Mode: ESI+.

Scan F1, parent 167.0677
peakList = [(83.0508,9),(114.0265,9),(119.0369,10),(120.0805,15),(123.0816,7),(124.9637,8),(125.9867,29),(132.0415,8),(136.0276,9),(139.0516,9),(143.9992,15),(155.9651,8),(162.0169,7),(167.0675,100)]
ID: Reads as inorganic or metal-containing ion. This scan alone may not settle the call. Confidence 0.75. It comes off at 34 s.

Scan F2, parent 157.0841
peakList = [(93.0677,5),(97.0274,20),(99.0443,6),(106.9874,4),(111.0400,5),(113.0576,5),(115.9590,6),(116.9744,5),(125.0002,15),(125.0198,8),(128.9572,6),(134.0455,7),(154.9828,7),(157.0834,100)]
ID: Best ion formula, uncertain: C6H14NaO3+. The call may need more than this one scan. It comes off at 35 s.

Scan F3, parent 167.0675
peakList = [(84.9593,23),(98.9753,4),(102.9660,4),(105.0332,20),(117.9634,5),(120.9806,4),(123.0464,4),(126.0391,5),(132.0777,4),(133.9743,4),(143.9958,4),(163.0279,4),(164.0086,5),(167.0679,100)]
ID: Reads as inorganic or metal-containing ion. This scan alone may not settle the call. Confidence 0.75. It comes off at 36 s.

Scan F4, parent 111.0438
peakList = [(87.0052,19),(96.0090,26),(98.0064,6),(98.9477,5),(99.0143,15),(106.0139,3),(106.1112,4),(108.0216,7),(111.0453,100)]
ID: Best ion formula, uncertain: C6H7O2+. This scan alone may not settle the call. It comes off at 39 s.

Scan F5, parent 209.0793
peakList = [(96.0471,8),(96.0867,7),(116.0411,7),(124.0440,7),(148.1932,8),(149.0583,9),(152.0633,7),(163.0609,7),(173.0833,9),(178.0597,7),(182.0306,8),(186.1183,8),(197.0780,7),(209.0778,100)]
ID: Best ion formula, uncertain: C9H14NaO4+. This scan alone may not settle the call. It comes off at 47 s.

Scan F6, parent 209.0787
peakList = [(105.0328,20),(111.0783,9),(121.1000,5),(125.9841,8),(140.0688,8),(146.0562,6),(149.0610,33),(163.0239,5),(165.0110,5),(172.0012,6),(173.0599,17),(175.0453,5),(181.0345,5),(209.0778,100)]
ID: Best ion formula, uncertain: C9H14NaO4+. This scan alone may not settle the call. It comes off at 48 s.

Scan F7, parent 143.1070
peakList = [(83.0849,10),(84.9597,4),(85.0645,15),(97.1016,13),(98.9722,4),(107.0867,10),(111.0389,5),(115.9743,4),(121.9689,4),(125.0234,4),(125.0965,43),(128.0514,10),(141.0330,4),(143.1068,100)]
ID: Likely formula C8H14O2 ([M+H]+, ion C8H15O2+). This scan alone may not settle the call. Confidence 0.74. It comes off at 55 s.
Peak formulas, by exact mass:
- 83.0849 C6H11+ loss of C2H4O2
- 85.0645 C5H9O+ loss of C3H6O
- 97.1016 C7H13+ loss of CH2O2
- 125.0965 C8H13O+ loss of H2O
- 143.1068 precursor

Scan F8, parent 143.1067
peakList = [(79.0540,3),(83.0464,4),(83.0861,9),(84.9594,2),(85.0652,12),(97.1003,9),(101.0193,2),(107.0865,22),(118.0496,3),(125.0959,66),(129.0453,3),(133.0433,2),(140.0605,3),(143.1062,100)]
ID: Likely formula C8H14O2 ([M+H]+, ion C8H15O2+). This scan alone may not settle the call. Confidence 0.74. It comes off at 55 s.
Peak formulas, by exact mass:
- 79.0540 C6H7+ loss of C2H8O2
- 83.0861 C6H11+ loss of C2H4O2
- 85.0652 C5H9O+ loss of C3H6O
- 97.1003 C7H13+ loss of CH2O2
- 125.0959 C8H13O+ loss of H2O
- 143.1062 precursor

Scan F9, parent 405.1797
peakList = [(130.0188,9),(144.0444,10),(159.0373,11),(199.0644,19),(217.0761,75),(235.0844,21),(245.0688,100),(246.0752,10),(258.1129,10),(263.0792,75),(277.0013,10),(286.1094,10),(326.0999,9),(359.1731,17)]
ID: Best ion formula, uncertain: C24H25N2O4+. This scan alone may not settle the call. Confidence 0.75. It comes off at 58 s.
Peak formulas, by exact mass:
- 144.0444 C9H6NO+
- 217.0761 C15H9N2+
- 235.0844 C12H13NO4+•
- 245.0688 C13H11NO4+•
- 246.0752 C13H12NO4+
- 258.1129 C15H16NO3+
- 286.1094 C19H14N2O+•

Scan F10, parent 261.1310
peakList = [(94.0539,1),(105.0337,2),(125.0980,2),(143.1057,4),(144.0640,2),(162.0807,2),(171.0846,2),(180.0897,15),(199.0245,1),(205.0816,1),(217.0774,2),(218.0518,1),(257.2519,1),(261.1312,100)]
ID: Best ion formula, uncertain: C10H22NaO6+. Another ion of the same compound would help confirm this. It comes off at 58 s.

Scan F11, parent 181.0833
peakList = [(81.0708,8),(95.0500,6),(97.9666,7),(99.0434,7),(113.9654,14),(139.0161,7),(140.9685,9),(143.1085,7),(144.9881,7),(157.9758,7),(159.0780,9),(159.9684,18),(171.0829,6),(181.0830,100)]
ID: Reads as inorganic or metal-containing ion. This scan alone may not settle the call. Confidence 0.78. It comes off at 62 s.

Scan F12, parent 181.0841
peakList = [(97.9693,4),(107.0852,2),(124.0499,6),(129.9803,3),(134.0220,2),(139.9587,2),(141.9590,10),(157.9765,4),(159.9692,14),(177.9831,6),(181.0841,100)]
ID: Reads as inorganic or metal-containing ion. Confidence 0.80. It comes off at 64 s.

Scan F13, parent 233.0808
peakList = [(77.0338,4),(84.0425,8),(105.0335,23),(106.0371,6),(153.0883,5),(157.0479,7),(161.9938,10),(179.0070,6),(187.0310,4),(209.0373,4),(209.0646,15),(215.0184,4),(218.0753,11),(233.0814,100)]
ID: Best ion formula, uncertain: C13H13O4+. It comes off at 65 s.

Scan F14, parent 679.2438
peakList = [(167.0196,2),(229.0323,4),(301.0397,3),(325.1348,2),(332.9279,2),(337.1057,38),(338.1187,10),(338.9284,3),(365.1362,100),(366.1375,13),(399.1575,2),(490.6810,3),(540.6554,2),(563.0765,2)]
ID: Best ion formula, uncertain: C35H35N8O5S+. This scan alone may not settle the call. Confidence 0.68. It comes off at 70 s.
Structure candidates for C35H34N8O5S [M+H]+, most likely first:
- [C-]#[N+]C(=Cc1cc2c(s1)-c1ccc(N(C)CCOC(=O)NCc3ccc(COc4nc(N)nc5nc[nH]c45)cc3)cc1C2(C)C)C(=O)OC, p=0.10
- COC(=O)C(C#N)=Cc1cc2c(s1)-c1ccc(N(C)CCOC(=O)NCc3ccc(COc4nc(N)nc5nc[nH]c45)cc3)cc1C2(C)C, p=0.04
- none of these, p=0.86

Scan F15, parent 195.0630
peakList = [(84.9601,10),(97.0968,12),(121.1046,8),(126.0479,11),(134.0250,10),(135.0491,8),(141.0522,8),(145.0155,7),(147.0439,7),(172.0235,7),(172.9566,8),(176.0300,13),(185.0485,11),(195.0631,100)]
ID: Best ion formula, uncertain: C8H12NaO4+. This scan alone may not settle the call. It comes off at 72 s.

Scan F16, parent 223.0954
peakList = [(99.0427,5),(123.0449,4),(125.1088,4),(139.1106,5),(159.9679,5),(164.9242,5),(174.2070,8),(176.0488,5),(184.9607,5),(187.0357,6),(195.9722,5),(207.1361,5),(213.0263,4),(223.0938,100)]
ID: Best ion formula, uncertain: C10H16NaO4+. This scan alone may not settle the call. It comes off at 84 s.

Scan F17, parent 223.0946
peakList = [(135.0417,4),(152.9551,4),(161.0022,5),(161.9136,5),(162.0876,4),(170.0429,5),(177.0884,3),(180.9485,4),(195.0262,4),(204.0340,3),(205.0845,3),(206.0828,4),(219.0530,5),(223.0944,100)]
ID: Best ion formula, uncertain: C10H16NaO4+. This scan alone may not settle the call. It comes off at 85 s.

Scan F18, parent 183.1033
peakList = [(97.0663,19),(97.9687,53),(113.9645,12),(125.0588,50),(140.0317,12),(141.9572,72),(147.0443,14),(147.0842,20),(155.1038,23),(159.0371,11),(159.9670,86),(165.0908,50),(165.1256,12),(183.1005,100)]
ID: Reads as inorganic or metal-containing ion. This scan alone may not settle the call. Confidence 0.78. It comes off at 87 s.

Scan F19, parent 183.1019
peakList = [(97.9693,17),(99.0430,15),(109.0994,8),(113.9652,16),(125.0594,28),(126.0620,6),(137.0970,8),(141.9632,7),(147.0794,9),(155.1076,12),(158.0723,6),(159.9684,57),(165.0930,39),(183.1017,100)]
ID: Ion formula C10H15O3+; adduct and structure open. This scan alone may not settle the call. It comes off at 87 s.

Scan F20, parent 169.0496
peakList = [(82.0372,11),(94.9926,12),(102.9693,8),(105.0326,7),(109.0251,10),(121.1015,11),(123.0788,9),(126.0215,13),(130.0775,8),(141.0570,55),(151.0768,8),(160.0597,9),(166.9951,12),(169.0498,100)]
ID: Best ion formula, uncertain: C8H9O4+. It comes off at 90 s.

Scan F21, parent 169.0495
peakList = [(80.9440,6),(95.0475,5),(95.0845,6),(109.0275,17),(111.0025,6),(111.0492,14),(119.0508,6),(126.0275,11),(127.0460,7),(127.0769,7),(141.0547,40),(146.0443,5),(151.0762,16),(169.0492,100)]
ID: Likely formula C8H8O4 ([M+H]+, ion C8H9O4+). It comes off at 95 s.

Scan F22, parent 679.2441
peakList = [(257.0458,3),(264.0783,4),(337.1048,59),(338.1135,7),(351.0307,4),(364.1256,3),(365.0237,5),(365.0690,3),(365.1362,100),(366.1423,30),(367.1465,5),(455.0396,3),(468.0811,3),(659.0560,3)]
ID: Best ion formula, uncertain: C35H35N8O5S+. This scan alone may not settle the call. Confidence 0.70. It comes off at 95 s.
Structure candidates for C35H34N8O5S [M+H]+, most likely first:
- [C-]#[N+]C(=Cc1cc2c(s1)-c1ccc(N(C)CCOC(=O)NCc3ccc(COc4nc(N)nc5nc[nH]c45)cc3)cc1C2(C)C)C(=O)OC, p=0.19
- COC(=O)C(C#N)=Cc1cc2c(s1)-c1ccc(N(C)CCOC(=O)NCc3ccc(COc4nc(N)nc5nc[nH]c45)cc3)cc1C2(C)C, p=0.07
- none of these, p=0.74

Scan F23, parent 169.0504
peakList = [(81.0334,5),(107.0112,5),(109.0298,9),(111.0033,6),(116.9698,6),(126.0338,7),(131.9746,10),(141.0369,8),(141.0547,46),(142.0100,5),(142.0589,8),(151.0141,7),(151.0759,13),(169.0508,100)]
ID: Ion formula C8H9O4+; adduct and structure open. This scan alone may not settle the call. It comes off at 96 s.

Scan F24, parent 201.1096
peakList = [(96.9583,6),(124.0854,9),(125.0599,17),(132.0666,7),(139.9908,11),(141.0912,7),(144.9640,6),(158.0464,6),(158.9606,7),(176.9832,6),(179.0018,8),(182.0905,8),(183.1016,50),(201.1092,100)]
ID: Best ion formula, uncertain: C6H13N6O2+. Another ion of the same compound would help confirm this. It comes off at 96 s.

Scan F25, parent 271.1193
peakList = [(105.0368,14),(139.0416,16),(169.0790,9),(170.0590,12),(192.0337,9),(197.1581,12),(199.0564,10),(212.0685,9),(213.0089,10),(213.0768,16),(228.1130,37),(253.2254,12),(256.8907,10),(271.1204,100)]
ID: Best ion formula, uncertain: C14H15N4O2+. It comes off at 99 s.

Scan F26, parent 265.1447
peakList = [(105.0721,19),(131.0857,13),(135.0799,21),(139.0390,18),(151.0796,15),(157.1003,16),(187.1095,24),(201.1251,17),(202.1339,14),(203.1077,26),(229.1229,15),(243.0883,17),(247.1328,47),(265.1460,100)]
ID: Neutral losses: H2O to 247.1328, 2 H2O to 229.1229. Low-mass fragments fit 139.0390 C7H7O3+, 131.0857 C10H11+. Formula: undetermined. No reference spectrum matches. It comes off at 101 s.

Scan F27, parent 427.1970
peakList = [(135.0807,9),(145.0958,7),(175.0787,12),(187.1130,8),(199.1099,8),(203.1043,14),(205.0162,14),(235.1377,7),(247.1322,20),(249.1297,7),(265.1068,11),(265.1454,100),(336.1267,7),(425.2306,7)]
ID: Ion formula C21H31O9+; adduct and structure open. It comes off at 104 s.

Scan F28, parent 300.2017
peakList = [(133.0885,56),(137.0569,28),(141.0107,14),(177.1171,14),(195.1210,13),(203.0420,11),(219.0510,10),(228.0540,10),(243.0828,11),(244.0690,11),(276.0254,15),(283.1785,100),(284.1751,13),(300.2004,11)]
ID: Best ion formula, uncertain: C12H30NO7+. This scan alone may not settle the call. It comes off at 106 s.

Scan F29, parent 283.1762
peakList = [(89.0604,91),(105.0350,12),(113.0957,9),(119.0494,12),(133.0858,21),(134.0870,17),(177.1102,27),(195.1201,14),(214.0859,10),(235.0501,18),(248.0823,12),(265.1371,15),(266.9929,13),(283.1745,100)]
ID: Ion formula C12H27O7+; adduct and structure open. This scan alone may not settle the call. It comes off at 107 s.

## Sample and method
Sample origin: Homo sapiens
Mass spectrometer: maXis
Study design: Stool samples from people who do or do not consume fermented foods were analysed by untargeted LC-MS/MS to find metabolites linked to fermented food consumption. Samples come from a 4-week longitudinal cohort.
Material: feces
Data set: Danone fermentation study
Keywords: fecal, fermentation, fermented foods
